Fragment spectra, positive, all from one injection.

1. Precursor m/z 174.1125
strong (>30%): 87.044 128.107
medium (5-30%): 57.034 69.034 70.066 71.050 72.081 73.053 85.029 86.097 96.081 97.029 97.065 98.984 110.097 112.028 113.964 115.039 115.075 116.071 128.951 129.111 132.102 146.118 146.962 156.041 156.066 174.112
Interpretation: C8H16NO3+; most likely C8H15NO3 as [M+H]+. No structure assigned. Observed at 22 s.
Possible structures for C8H15NO3 [M+H]+ (probability): CC(=O)CC(C)NC(C)C(=O)O: 18%; 3-methyl-2-(2-oxopropylamino)butanoic acid, CC(=O)CNC(C(=O)O)C(C)C: 7%; N-acetyl-l-leucine, CC(=O)NC(CC(C)C)C(=O)O: 3%; something else: 72%
Assigned peaks: 57.034 C3H5O+ loss of C5H11NO2; 69.034 C4H5O+ loss of C4H11NO2; 70.066 C4H8N+ loss of C4H8O3; 71.050 C4H7O+ loss of C4H9NO2; 72.081 C4H10N+ loss of C4H6O3; 85.029 C4H5O2+ loss of C4H11NO; 86.097 C5H12N+ loss of C3H4O3; 87.044 C4H7O2+ loss of C4H9NO; 96.081 C6H10N+ loss of C2H6O3; 97.029 C5H5O2+ loss of C3H11NO; 97.065 C6H9O+ loss of C2H7NO2; 110.097 C7H12N+ loss of CH2O2 + H2O; 115.039 C5H7O3+ loss of C3H9N; 115.075 C6H11O2+ loss of C2H5NO; 116.071 C5H10NO2+ loss of C3H6O; 128.107 C7H14NO+ loss of CH2O2; 132.102 C6H14NO2+ loss of C2H2O; 146.118 C7H16NO2+ loss of CO; 174.112 C8H16NO3+ (precursor)

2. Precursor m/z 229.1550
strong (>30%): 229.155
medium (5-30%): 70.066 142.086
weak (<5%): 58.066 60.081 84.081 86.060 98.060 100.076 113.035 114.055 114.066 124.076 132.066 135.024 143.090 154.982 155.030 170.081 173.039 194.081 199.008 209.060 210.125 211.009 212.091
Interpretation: [M]+ of C11H21N2O3; best candidate, uncertain: Tmap, CC(C(=O)N1CCCC1C(=O)[O-])[N+](C)(C)C. Class: Carboxylic acids and derivatives. Observed at 22 s.
Possible structures for C11H20N2O3 [M]+ (probability): Tmap, CC(C(=O)N1CCCC1C(=O)[O-])[N+](C)(C)C: 67%; something else: 33%
Assigned peaks: 58.066 C3H8N+ loss of C8H13NO3; 60.081 C3H10N+ loss of C8H11NO3; 70.066 C4H8N+ loss of C7H13NO3; 84.081 C5H10N+ loss of C6H11NO3; 86.060 C4H8NO+ loss of C7H13NO2; 98.060 C5H8NO+ loss of C6H13NO2; 100.076 C5H10NO+ loss of C6H11NO2; 113.035 C4H5N2O2+ loss of C7H16O; 114.055 C5H8NO2+ loss of C6H13NO; 124.076 C7H10NO+ loss of C4H11NO2; 132.066 C5H10NO3+ loss of C6H11N; 142.086 C7H12NO2+ loss of C4H9NO; 170.081 C8H12NO3+ loss of C3H9N; 229.155 C11H21N2O3+ (precursor)

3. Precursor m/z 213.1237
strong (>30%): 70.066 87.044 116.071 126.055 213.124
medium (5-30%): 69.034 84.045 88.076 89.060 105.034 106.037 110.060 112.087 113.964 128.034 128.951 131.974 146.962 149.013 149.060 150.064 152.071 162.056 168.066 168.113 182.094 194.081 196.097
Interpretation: C10H17N2O3+; most likely C10H16N2O3 as [M+H]+. No structure assigned. Class: Carboxylic acids and derivatives. Observed at 24 s.
Possible structures for C10H16N2O3 [M+H]+ (probability): Pro-Pro, O=C(O)C1CCCN1C(=O)C1CCCN1: 14%; something else: 86%
Assigned peaks: 69.034 C4H5O+ loss of C6H12N2O2; 70.066 C4H8N+ loss of C6H9NO3; 84.045 C4H6NO+ loss of C6H11NO2; 87.044 C4H7O2+ loss of C6H10N2O; 88.076 C4H10NO+ loss of C6H7NO2; 89.060 C4H9O2+ loss of C6H8N2O; 105.034 C7H5O+ loss of C3H12N2O2; 110.060 C6H8NO+ loss of C4H9NO2; 116.071 C5H10NO2+ loss of C5H7NO; 126.055 C6H8NO2+ loss of C4H9NO; 128.034 C5H6NO3+ loss of C5H11N; 149.060 C9H9O2+ loss of CH8N2O; 168.066 C8H10NO3+ loss of C2H7N; 196.097 C10H14NO3+ loss of NH3; 213.124 C10H17N2O3+ (precursor)

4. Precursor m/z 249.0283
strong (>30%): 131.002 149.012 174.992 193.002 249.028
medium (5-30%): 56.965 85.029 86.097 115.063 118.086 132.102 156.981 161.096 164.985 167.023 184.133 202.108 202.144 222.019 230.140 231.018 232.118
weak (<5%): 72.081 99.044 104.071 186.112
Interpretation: Likely metal adduct ion. Observed at 25 s.

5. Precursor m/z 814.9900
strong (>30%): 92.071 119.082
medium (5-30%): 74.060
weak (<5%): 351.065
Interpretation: Low-mass fragments fit 119.082 C4H11N2O2+, 92.071 C3H10NO2+, 74.060 C3H8NO+. Formula: undetermined. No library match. Observed at 25 s.

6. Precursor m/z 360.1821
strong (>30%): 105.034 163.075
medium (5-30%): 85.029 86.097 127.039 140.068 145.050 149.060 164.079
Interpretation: [M+NH4]+ of C20H22O5; a weak lead is Di(propylene glycol) dibenzoate, CC(COCC(C)OC(=O)c1ccccc1)OC(=O)c1ccccc1 or something close to it. Class: Benzene and substituted derivatives. Observed at 26 s.
Possible structures for C20H22O5 [M+NH4]+ (probability): Di(propylene glycol) dibenzoate, CC(COCC(C)OC(=O)c1ccccc1)OC(=O)c1ccccc1: 31%; 2-(2-benzoyloxypropoxy)propyl benzoate, CC(COC(=O)c1ccccc1)OCC(C)OC(=O)c1ccccc1: 17%; 2-(1-benzoyloxypropan-2-yloxy)propyl benzoate, CC(COC(=O)c1ccccc1)OC(C)COC(=O)c1ccccc1: 9%; 3-(3-benzoyloxypropoxy)propyl benzoate, O=C(OCCCOCCCOC(=O)c1ccccc1)c1ccccc1: 5%; something else: 38%
Assigned peaks: 85.029 C4H5O2+; 105.034 C7H5O+; 127.039 C6H7O3+; 145.050 C6H9O4+; 149.060 C9H9O2+; 163.075 C10H11O2+ loss of C10H15NO3

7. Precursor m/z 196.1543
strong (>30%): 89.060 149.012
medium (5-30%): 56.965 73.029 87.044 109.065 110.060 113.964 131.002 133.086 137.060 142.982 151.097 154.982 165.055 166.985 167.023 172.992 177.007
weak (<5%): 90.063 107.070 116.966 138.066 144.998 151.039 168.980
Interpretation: [M+NH4]+ of C8H18O4; best candidate, uncertain: 2-[2-(2-Ethoxyethoxy)ethoxy]ethanol, CCOCCOCCOCCO. Observed at 26 s.
Possible structures for C8H18O4 [M+NH4]+ (probability): 2-[2-(2-Ethoxyethoxy)ethoxy]ethanol, CCOCCOCCOCCO: 52%; something else: 48%
Assigned peaks: 73.029 C3H5O2+ loss of C5H17NO2; 87.044 C4H7O2+ loss of C4H15NO2; 89.060 C4H9O2+ loss of C4H13NO2; 107.070 C4H11O3+ loss of C4H11NO; 133.086 C6H13O3+ loss of C2H9NO; 151.097 C6H15O4+ loss of C2H7N

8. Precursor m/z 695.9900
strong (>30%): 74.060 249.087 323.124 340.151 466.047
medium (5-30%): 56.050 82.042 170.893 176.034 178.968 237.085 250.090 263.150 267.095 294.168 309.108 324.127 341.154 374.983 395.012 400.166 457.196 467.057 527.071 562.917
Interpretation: Low-mass fragments fit 74.060 C3H8NO+, 56.050 C3H6N+. Formula: undetermined. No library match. Observed at 27 s.

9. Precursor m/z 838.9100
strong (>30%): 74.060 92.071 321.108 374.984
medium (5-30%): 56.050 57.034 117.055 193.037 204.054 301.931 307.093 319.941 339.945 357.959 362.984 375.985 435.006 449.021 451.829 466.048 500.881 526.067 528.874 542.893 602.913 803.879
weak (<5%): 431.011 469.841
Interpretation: Low-mass fragments fit 117.055 C5H9O3+, 92.071 C3H10NO2+, 74.060 C3H8NO+, 57.034 C3H5O+, 56.050 C3H6N+. Formula: undetermined. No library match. Observed at 27 s.

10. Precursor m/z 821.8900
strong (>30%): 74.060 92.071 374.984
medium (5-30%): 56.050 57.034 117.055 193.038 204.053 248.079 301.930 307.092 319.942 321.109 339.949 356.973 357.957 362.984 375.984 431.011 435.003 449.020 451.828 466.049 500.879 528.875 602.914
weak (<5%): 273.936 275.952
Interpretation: Low-mass fragments fit 117.055 C5H9O3+, 92.071 C3H10NO2+, 74.060 C3H8NO+, 57.034 C3H5O+, 56.050 C3H6N+. Formula: undetermined. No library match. Observed at 30 s.

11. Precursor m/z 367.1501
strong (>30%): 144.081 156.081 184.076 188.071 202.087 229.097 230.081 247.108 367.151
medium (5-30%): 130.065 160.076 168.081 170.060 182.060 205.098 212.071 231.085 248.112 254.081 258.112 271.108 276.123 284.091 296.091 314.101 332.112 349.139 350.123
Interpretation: Losses from the precursor: NH3 to 350.123, H2O + NH3 to 332.112, C6H10O5 to 205.098. Candidate ion formulas, none certain: C17H23N2O7+ (93% of fragment height). If right, neutral C17H22N2O7, [M+H]+. If C17H23N2O7+: fragment formulas: 350.123 C17H20NO7+, 349.139 C17H21N2O6+, 332.112 C17H18NO6+, 314.101 C17H16NO5+, 296.091 C17H14NO4+, 284.091 C16H14NO4+, 276.123 C15H18NO4+, 271.108 C15H15N2O3+, 258.112 C15H16NO3+, 254.081 C15H12NO3+, 247.108 C13H15N2O3+, 230.081 C13H12NO3+, 229.097 C13H13N2O2+, 205.098 C11H13N2O2+, 202.087 C12H12NO2+, 188.071 C11H10NO2+, 184.076 C12H10NO+, 182.060 C12H8NO+, 170.060 C11H8NO+, 168.081 C12H10N+, 160.076 C10H10NO+, 156.081 C11H10N+, 144.081 C10H10N+, 130.065 C9H8N+. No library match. Observed at 30 s.

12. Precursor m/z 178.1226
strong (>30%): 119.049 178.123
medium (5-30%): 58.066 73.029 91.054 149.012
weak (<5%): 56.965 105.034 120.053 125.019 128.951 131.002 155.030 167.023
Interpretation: C11H16NO+; most likely C11H16NO as [M]+. No structure assigned. Observed at 31 s.
Possible structures for C11H16NO [M]+ (probability): trimethyl(phenacyl)azanium, C[N+](C)(C)CC(=O)c1ccccc1: 51%; something else: 49%
Assigned peaks: 58.066 C3H8N+ loss of C8H8O; 91.054 C7H7+ loss of C4H9NO; 105.034 C7H5O+ loss of C4H11N; 119.049 C8H7O+ loss of C3H9N; 178.123 C11H16NO+ (precursor)

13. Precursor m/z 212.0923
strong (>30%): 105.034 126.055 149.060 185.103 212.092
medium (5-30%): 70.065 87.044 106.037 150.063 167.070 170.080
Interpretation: Ion formula probably C10H14NO4+. This scan alone may not settle the call. Observed at 31 s.
Assigned peaks: 70.065 C4H8N+ loss of C6H6O4; 87.044 C4H7O2+ loss of C6H7NO2; 105.034 C7H5O+ loss of C3H9NO3; 126.055 C6H8NO2+ loss of C4H6O2; 149.060 C9H9O2+ loss of CH5NO2; 167.070 C9H11O3+ loss of CH3NO; 212.092 C10H14NO4+ (precursor)

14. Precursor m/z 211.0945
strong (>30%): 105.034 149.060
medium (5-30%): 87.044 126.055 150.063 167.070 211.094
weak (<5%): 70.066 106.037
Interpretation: Ion formula probably C9H16NaO4+. This ion alone may not settle the call. Observed at 32 s.

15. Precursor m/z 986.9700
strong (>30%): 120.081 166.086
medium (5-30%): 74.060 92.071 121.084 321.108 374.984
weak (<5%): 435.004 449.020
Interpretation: Low-mass fragments fit 120.081 C8H10N+, 92.071 C3H10NO2+, 74.060 C3H8NO+. Possible markers: 120.081 (phenylalanine immonium). Formula: undetermined. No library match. Observed at 32 s.

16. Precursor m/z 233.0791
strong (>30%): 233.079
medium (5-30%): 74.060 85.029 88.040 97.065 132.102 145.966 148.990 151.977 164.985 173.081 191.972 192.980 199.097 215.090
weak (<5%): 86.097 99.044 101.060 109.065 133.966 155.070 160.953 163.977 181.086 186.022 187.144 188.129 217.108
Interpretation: Likely inorganic or metal-containing ion. This scan alone may not settle the call. Observed at 36 s.

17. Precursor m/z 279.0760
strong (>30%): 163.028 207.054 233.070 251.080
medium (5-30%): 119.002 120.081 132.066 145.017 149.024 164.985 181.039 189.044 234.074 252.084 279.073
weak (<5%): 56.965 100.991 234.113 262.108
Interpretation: Likely metal adduct ion. Observed at 37 s.

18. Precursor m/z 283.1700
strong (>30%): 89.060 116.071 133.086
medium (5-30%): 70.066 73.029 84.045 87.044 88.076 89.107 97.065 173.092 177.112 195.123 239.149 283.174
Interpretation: Low-mass fragments fit 89.107 C4H13N2+, 89.060 C4H9O2+, 88.076 C4H10NO+, 87.044 C4H7O2+, 73.029 C3H5O2+, 70.066 C4H8N+. Possible markers: 89.060 (polyethylene glycol unit). Formula: undetermined. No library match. Observed at 37 s.

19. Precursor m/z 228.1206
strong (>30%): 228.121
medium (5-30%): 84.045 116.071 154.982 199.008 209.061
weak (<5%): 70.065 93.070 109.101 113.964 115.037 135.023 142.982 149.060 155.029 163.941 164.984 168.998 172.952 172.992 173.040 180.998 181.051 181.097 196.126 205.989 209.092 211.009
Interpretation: Ion formula probably C9H19NNaO4+. This scan alone may not settle the call. Observed at 38 s.

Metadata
Organism: Homo sapiens
Mass spectrometer: Q Exactive
Material: feces
Method: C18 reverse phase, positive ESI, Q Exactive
Time: day 7
Extract: ethanol-water (9:1)
Keywords: SEED, untargeted metabolomics, fecal
